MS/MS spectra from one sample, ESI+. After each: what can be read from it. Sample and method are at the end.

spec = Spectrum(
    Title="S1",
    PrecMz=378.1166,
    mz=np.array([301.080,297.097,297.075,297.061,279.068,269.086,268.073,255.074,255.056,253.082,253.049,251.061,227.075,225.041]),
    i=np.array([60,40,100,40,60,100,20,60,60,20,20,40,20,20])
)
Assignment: Ion formula probably C18H20NO8+. A better scan would help confirm this. RT = 220 s.
Peak assignments: 297.097 C14H17O7+ (loss of C4H3NO); 297.075 C17H13O5+ (loss of CH7NO3); 297.061 C13H13O8+ (loss of C5H7N); 253.049 C15H9O4+; 225.041 C10H9O6+

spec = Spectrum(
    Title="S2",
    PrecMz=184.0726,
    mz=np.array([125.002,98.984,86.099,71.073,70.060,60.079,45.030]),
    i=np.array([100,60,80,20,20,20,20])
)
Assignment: Ion formula C5H15NO4P+; adduct and structure open. May be an in-source fragment. Some main peaks are unassigned, so the spectrum may be mixed. RT = 215 s

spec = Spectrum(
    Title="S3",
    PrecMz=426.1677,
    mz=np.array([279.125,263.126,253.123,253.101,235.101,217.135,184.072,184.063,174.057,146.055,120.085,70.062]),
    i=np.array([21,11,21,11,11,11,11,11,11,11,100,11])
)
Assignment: Ion C19H28N3O6S+, likely [M+H]+ of C19H27N3O6S; structure open. Class: Polypeptides. A better scan would help confirm this. RT = 217 s.
Peak assignments: 253.101 C12H17N2O2S+; 235.101 C10H19O4S+; 184.072 C7H10N3O3+; 184.063 C5H14NO4S+; 174.057 C7H12NO2S+; 146.055 C4H8N3O3+; 120.085 C5H14NS+
Candidates for C19H27N3O6S [M+H]+, with the chance of each: CSCCC(NC(C)=O)C(=O)NC(Cc1ccccc1)C(=O)NC(CO)C(=O)O (in silico), p=21%; none of these, p=79%

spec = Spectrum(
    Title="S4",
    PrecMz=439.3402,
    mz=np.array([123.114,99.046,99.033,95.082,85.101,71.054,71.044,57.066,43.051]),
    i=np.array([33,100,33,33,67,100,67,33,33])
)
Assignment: Ion formula C26H47O5+; adduct and structure open. A better scan would help confirm this. Some main peaks are unassigned, so the spectrum may be mixed. RT = 219 s

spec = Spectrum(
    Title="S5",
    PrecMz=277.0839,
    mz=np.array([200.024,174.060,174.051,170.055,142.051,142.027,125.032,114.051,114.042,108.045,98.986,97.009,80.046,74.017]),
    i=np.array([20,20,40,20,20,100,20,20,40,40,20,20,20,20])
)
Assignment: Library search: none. Formula: undetermined. Low-mass fragments fit 108.045 C6H6NO+. RT = 214 s

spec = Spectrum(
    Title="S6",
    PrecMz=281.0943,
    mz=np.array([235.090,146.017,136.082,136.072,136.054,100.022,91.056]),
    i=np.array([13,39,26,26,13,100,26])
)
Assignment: Ion C13H17N2O3S+, likely [M+H]+ of C13H16N2O3S; structure open. Class: Carboxylic acids and derivatives. A better scan would help confirm this. RT = 203 s.
Peak assignments: 235.090 C12H15N2OS+ (loss of CH2O2); 100.022 C4H6NS+; 91.056 C4H11S+
Candidates for C13H16N2O3S [M+H]+, with the chance of each: O=C(Cc1ccccc1)NCC1NC(C(=O)O)CS1, p=35%; none of these, p=65%

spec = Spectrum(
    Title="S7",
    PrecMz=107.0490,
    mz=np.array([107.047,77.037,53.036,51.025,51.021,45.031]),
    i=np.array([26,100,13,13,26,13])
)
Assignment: Ion formula probably C7H7O+. May be an in-source fragment. RT = 220 s

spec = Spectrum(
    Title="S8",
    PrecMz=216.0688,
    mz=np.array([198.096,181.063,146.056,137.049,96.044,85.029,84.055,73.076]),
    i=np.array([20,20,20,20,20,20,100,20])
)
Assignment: Ion formula probably C9H14NO3S+. Another ion of the same compound would help confirm this. Some main peaks are unassigned, so the spectrum may be mixed. RT = 207 s

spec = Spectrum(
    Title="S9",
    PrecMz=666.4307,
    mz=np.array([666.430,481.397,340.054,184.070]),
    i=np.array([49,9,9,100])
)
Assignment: Ion formula C33H65NO10P+; adduct and structure open. A better scan would help confirm this. The spectrum may be mixed. RT = 219 s

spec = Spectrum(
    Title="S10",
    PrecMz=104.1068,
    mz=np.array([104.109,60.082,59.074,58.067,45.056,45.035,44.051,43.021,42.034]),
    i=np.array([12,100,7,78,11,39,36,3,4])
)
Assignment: Ion formula probably C5H14NO+. May be an in-source fragment. Some main peaks are unassigned, so the spectrum may be mixed. RT = 214 s

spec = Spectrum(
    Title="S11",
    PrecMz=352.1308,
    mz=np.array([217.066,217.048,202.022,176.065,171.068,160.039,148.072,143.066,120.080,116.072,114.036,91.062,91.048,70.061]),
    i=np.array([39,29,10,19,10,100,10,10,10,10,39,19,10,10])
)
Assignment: Ion C16H22N3O4S+, likely [M+H]+ of C16H21N3O4S; structure open. RT = 216 s.
Peak assignments: 160.039 C9H6NO2+; 148.072 C4H10N3O3+; 120.080 C8H10N+; 114.036 C5H8NS+
Candidates, with the chance of each: Epicillin, CC1(C)SC2C(NC(=O)C(N)C3=CCC=CC3)C(=O)N2C1C(=O)O as [M+H]+, p=30%; Penicillin G, CC1(C)SC2C(NC(=O)Cc3ccccc3)C(=O)N2C1C(=O)O as [M+NH4]+, p=25%; none of these, p=45%

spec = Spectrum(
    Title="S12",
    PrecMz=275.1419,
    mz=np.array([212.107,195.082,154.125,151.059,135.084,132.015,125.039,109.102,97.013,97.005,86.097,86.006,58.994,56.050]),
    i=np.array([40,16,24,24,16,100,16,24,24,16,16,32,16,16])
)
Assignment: Ion formula C12H23N2O3S+; adduct and structure open. A better scan would help confirm this. RT = 220 s

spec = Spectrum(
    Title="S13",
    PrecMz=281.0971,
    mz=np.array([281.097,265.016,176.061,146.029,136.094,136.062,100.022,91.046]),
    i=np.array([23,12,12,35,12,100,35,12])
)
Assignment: Ion C13H17N2O3S+, likely [M+H]+ of C13H16N2O3S; structure open. Class: Carboxylic acids and derivatives. A better scan would help confirm this. RT = 207 s.
Peak assignments: 281.097 C13H17N2O3S+ precursor; 100.022 C4H6NS+
Candidates for C13H16N2O3S [M+H]+, with the chance of each: O=C(Cc1ccccc1)NCC1NC(C(=O)O)CS1, p=35%; none of these, p=65%

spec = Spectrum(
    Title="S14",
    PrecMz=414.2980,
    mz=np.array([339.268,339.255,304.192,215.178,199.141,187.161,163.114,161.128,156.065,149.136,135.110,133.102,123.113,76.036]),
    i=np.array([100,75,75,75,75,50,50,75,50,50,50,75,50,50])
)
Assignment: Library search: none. Formula: undetermined. Precursor loses C2H5NO2 to 339.268. RT = 214 s

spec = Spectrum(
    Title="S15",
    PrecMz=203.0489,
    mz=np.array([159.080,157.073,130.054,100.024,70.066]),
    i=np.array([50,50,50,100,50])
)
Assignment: Ion formula C7H11N2O3S+; adduct and structure open. A better scan would help confirm this. Some main peaks are unassigned, so the spectrum may be mixed. RT = 210 s

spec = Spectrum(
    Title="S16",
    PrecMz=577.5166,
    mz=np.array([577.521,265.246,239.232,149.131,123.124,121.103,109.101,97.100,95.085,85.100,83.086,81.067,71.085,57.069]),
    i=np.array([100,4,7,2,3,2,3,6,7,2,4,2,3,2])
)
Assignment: Ion formula probably C37H69O4+. RT = 203 s

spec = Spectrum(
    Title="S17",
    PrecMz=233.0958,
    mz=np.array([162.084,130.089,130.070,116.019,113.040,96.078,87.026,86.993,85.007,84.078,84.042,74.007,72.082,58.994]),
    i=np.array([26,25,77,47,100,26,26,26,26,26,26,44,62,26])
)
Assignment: Ion C9H17N2O3S+, likely [M+H]+ of C9H16N2O3S; structure open. RT = 207 s

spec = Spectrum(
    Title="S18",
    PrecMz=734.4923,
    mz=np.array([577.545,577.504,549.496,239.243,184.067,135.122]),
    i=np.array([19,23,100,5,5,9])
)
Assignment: Ion C38H73NO10P+, likely [M+H]+ of C38H72NO10P; structure open. Class: Glycerophospholipids. RT = 203 s.
Peak assignments: 577.504 C33H69O7+; 549.496 C32H70O4P+

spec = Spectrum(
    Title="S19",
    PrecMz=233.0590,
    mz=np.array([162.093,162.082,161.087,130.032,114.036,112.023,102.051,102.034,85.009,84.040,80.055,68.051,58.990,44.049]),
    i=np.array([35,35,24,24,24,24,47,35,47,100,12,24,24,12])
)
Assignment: Ion formula C8H13N2O4S+; adduct and structure open. A better scan would help confirm this. The spectrum may be mixed. RT = 219 s

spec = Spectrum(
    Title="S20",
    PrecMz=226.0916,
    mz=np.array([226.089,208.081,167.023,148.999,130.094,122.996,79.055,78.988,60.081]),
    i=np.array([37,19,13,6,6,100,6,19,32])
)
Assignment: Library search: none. Formula: undetermined. Precursor loses H2O to 208.081. Low-mass fragments fit 79.055 C6H7+, 60.081 C3H10N+. RT = 210 s

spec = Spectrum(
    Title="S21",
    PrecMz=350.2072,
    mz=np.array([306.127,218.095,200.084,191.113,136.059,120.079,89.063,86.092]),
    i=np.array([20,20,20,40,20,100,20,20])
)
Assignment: Ion formula probably C18H28N3O4+. RT = 218 s.
Peak assignments: 218.095 C16H12N+; 136.059 C4H10NO4+
Candidates for C18H27N3O4 [M+H]+, with the chance of each: Ala-Phe-Leu, CC(C)CC(NC(=O)C(Cc1ccccc1)NC(=O)C(C)N)C(=O)O, p=31%; none of these, p=69%

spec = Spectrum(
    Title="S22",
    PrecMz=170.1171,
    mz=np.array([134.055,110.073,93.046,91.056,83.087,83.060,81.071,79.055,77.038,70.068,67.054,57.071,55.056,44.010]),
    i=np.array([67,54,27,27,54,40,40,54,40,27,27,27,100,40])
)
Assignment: Ion formula probably C9H16NO2+. A better scan would help confirm this. Some main peaks are unassigned, so the spectrum may be mixed. RT = 205 s

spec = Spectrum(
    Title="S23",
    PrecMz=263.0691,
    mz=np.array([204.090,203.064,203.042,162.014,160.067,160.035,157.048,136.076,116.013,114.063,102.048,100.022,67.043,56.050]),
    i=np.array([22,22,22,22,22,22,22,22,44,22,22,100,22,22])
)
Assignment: Ion C9H15N2O5S+, likely [M+H]+ of C9H14N2O5S; structure open. Class: Carboxylic acids and derivatives. A better scan would help confirm this. RT = 206 s.
Peak assignments: 157.048 C7H9O4+; 136.076 C8H10NO+; 100.022 C4H6NS+; 56.050 C3H6N+

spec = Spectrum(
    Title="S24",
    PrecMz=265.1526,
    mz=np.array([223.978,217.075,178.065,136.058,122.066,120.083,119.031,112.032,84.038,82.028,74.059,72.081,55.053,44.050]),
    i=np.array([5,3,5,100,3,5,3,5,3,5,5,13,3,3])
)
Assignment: Ion formula probably C14H21N2O3+. A better scan would help confirm this. Some main peaks are unassigned, so the spectrum may be mixed. The spectrum may be mixed. RT = 215 s

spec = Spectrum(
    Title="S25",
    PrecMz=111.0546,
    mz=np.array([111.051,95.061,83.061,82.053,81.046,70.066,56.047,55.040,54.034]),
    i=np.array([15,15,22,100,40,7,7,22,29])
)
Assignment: [M+H]+ of C5H6N2O; best candidate, uncertain: Imidazole-4-acetaldehyde, O=CCc1c[nH]cn1. RT = 215 s.
Peak assignments: 83.061 C4H7N2+ (loss of CO); 81.046 C4H5N2+ (loss of CH2O); 54.034 C3H4N+ (loss of C2H3NO)
Candidates, with the chance of each: Imidazole-4-acetaldehyde, O=CCc1c[nH]cn1 as [M+H]+, p=57%; pyrimidin-1-ium-1-ylmethanol, OC[n+]1cccnc1 as [M]+, p=11%; none of these, p=32%

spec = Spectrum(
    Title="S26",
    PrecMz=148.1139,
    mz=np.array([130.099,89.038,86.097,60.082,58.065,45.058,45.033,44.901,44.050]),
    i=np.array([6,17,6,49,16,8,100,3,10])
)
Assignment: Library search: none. Formula: undetermined. Low-mass fragments fit 58.065 C3H8N+, 44.050 C2H6N+. RT = 211 s

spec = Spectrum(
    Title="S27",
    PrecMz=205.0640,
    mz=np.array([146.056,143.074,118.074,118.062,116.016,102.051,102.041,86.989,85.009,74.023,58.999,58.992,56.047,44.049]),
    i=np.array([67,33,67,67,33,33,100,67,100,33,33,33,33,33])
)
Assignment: Ion formula probably C7H13N2O3S+. RT = 220 s.
Peak assignments: 116.016 C4H6NOS+ (loss of C3H7NO2); 86.989 C3H3OS+; 85.009 C4H5S+; 74.023 C2H4NO2+; 44.049 C2H6N+

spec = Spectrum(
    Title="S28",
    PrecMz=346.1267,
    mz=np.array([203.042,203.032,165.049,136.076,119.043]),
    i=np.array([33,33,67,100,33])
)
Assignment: Ion C18H20NO6+, likely [M+H]+ of C18H19NO6; structure open. A better scan would help confirm this. RT = 215 s.
Peak assignments: 203.032 C11H7O4+; 136.076 C8H10NO+

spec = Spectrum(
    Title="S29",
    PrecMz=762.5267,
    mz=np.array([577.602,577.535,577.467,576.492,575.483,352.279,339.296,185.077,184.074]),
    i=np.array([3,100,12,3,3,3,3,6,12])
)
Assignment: Ion C40H77NO10P+, likely [M+H]+ of C40H76NO10P; structure open. A better scan would help confirm this. RT = 204 s

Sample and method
Source: Homo sapiens
Instrument: ABI Sciex 6600 TripleTOF
Sample metadata: genotype: circLARP2 knockout; material: Cultured cells; strain: PLC/PRF/5 (PLC) hepatocellular carcinoma cell line; chromatography: HILIC; ACQUITY UPLC BEH Amide (100 x 2.1mm,1.7um)
Study: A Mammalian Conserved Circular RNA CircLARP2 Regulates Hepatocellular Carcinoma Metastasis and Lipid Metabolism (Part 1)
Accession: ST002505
